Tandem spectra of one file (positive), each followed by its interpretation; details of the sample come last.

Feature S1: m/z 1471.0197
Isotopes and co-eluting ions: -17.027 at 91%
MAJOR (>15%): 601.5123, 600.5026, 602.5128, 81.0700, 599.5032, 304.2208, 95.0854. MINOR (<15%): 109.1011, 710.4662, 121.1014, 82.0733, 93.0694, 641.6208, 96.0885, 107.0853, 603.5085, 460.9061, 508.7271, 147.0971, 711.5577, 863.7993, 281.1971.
Fragments with one fitting formula: 121.1014 C9H13+, 109.1011 C8H13+, 107.0853 C8H11+, 95.0854 C7H11+, 93.0694 C7H9+, 81.0700 C6H9+. Formula: undetermined. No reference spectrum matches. RT 534 s. Collision energy 30.

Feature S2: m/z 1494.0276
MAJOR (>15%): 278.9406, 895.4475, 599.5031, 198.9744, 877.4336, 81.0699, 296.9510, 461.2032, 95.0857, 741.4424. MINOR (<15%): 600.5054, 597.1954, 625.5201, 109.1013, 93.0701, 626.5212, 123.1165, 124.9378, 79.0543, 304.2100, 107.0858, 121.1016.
Tentative composition C83H148NO17P2+. Class: Glycerophospholipids. The selected precursor is its M+1 isotope peak. The spectrum may be mixed. RT 537 s. Collision energy 30.

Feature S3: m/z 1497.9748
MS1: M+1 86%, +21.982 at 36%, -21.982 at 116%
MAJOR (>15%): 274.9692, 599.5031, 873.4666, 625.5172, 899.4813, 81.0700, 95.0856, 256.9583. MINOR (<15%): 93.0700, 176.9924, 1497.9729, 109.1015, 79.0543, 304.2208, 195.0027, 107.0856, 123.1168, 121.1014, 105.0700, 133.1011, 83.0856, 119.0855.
C83H144NaO17P2+; most likely C83H144O17P2 as [M+Na]+. No structure assigned. Class: Glycerophospholipids. RT 539 s. Collision energy 30.
Peak assignments: 79.0543 C6H7+; 81.0700 C6H9+; 83.0856 C6H11+; 93.0700 C7H9+; 95.0856 C7H11+; 105.0700 C8H9+; 107.0856 C8H11+; 109.1015 C8H13+; 119.0855 C9H11+; 121.1014 C9H13+; 123.1168 C9H15+; 133.1011 C10H13+; 176.9924 C3H7NaO5P+; 195.0027 C3H9NaO6P+; 256.9583 C3H8NaO8P2+; 274.9692 C3H10NaO9P2+; 1497.9729 precursor

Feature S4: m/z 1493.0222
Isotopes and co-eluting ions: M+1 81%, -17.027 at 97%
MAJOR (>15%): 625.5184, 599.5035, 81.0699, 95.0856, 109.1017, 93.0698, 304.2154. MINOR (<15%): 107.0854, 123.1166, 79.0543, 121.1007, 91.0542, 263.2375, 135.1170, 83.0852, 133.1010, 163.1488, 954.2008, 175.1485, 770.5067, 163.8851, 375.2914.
Tentative composition C83H148NO17P2+. Much of the strong signal is not assigned to this ion. RT 540 s. Collision energy 30.

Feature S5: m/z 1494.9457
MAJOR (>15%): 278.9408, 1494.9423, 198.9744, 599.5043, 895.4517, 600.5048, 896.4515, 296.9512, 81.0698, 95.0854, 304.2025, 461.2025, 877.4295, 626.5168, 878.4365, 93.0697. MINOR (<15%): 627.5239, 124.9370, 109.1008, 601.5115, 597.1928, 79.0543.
Fragments with one fitting formula: 109.1008 C8H13+, 95.0854 C7H11+, 93.0697 C7H9+, 81.0698 C6H9+, 79.0543 C6H7+. Formula: undetermined. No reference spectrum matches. The spectrum may be mixed. RT 540 s. Collision energy 30.

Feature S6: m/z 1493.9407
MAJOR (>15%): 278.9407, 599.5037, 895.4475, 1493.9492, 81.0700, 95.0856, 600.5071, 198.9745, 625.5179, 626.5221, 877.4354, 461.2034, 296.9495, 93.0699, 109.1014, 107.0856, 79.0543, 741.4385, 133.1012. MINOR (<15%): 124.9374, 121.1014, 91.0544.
Fragments with one fitting formula: 133.1012 C10H13+, 121.1014 C9H13+, 109.1014 C8H13+, 107.0856 C8H11+, 95.0856 C7H11+, 93.0699 C7H9+, 91.0544 C7H7+, 81.0700 C6H9+, 79.0543 C6H7+. Formula: undetermined. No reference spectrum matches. The spectrum may be mixed. RT 540 s. Collision energy 30.

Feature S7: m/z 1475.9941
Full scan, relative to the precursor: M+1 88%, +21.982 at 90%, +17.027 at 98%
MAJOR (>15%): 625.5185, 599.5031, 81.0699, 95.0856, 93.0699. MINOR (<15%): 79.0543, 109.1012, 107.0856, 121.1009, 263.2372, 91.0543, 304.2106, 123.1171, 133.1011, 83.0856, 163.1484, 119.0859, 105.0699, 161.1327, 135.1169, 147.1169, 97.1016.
Tentative composition C83H145O17P2+. Much of the strong signal is not assigned to this ion. RT 540 s. Collision energy 30.

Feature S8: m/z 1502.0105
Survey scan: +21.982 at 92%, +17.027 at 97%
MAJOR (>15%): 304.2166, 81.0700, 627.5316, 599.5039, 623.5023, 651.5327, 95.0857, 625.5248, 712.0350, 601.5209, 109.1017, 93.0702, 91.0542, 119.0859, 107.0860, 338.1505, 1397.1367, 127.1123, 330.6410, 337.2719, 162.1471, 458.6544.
Tentative composition C85H147O17P2+. Much of the strong signal is not assigned to this ion. RT 550 s. Collision energy 30.

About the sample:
Sample origin: Homo sapiens
Instrument: Thermo Q Exactive HF hybrid Orbitrap
Study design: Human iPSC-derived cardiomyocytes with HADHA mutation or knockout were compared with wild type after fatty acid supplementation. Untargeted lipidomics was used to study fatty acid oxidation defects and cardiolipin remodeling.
Material: iPSC-derived cardiomyocytes
Mass range: highmz
Treatment: fatty acid supplementation
Time: 12 days
Genotype: wild type
Method: reversed phase C18, positive mode
Study: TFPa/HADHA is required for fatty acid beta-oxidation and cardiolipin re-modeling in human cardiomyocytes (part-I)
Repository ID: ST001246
